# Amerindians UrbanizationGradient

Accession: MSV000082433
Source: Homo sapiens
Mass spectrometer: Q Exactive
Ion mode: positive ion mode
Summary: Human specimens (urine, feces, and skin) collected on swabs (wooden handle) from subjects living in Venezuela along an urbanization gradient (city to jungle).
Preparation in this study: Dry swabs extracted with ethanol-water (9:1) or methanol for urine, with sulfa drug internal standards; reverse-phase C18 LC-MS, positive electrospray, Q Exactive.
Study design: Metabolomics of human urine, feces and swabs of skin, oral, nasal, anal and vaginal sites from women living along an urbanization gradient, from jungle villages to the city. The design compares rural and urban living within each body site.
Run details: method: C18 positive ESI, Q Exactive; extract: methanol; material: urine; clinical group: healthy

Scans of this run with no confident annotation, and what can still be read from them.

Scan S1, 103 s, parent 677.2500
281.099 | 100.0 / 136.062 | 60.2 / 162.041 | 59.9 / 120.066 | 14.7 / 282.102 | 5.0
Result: Low-mass fragments fit 162.041 C6H4N5O+, 136.062 C5H6N5+, 120.066 C4H10NO3+. Commonly read as 136.062 (protonated adenine), though other structures fit.

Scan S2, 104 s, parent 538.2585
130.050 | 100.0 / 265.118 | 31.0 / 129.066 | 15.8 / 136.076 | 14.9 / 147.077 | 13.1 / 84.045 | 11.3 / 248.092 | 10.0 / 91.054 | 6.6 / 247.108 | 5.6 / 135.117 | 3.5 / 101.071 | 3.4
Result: Low-mass fragments fit 147.077 C5H11N2O3+, 136.076 C8H10NO+, 130.050 C5H8NO3+, 129.066 C5H9N2O2+, 91.054 C7H7+, 84.045 C4H6NO+. Tentative formulas, best first: C26H40N3O7S+ (score 0.47, explains 97%).

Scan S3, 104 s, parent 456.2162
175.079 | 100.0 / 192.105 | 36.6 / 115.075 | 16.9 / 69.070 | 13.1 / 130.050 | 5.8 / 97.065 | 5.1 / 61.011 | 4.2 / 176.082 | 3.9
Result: Tentative formulas, best first: C21H34N3O6S+ (score 0.68, explains 97%). If right, neutral C21H33N3O6S, [M+H]+. Under C21H34N3O6S+: main product ions: 192.105 C8H18NO2S+, 175.079 C8H15O2S+, 130.050 C5H8NO3+, 115.075 C6H11O2+, 97.065 C6H9O+, 69.070 C5H9+, 61.011 C2H5S+.

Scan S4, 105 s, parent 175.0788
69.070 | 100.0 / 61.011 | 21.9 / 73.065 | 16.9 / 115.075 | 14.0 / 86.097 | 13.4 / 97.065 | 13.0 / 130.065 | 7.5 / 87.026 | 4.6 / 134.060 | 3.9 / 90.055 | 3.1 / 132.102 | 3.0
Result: Low-mass fragments fit 115.075 C6H11O2+, 97.065 C6H9O+, 73.065 C4H9O+, 69.070 C5H9+.

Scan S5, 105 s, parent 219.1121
136.076 | 100.0 <C8H10NO+> / 84.045 | 86.2 <C4H6NO+> / 91.054 | 50.6 <C7H7+> / 219.114 | 27.2 <C12H15N2O2+ precursor> / 102.055 | 14.8 <C4H8NO2+> / 83.061 | 9.9 <C4H7N2+> / 120.081 | 9.1 <C8H10N+> / 101.071 | 8.7 <C4H9N2O+> / 145.084 | 4.6 / 137.079 | 4.0 / 174.091 | 4.0 / 56.050 | 3.1 / 159.117 | 3.1
Result: C12H15N2O2+; most likely C12H14N2O2 as [M+H]+. No structure assigned.

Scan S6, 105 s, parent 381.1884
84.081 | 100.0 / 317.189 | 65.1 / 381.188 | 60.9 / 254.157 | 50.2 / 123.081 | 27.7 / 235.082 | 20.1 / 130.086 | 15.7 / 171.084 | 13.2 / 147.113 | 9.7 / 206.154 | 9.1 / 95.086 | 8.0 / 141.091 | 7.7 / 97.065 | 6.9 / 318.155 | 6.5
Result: Low-mass fragments fit 147.113 C6H15N2O2+, 141.091 C8H13O2+, 130.086 C6H12NO2+, 123.081 C8H11O+, 97.065 C6H9O+, 95.086 C7H11+, 84.081 C5H10N+. Commonly read as 84.081 (lysine or pipecolate immonium), though other structures fit. Tentative formulas, best first: C16H33N2O4S2+ (score 0.25, explains 100%).

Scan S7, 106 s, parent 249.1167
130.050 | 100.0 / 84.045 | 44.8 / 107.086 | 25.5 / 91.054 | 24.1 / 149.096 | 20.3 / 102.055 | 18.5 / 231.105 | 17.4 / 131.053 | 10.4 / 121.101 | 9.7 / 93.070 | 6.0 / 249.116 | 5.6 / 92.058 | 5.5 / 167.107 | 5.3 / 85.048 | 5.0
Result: Low-mass fragments fit 121.101 C9H13+, 107.086 C8H11+, 93.070 C7H9+, 91.054 C7H7+. Commonly read as 91.054 (benzyl or tropylium), though other structures fit.

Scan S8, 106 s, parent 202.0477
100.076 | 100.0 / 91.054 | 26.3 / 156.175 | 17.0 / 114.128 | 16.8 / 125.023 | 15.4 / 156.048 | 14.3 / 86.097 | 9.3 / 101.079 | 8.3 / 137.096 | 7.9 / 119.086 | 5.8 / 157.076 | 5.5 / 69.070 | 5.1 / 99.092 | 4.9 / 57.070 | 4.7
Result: Ion formula C9H9NNaO3+; adduct and structure open. This ion alone may not settle the call. Some main peaks are unassigned, so the spectrum may be mixed.
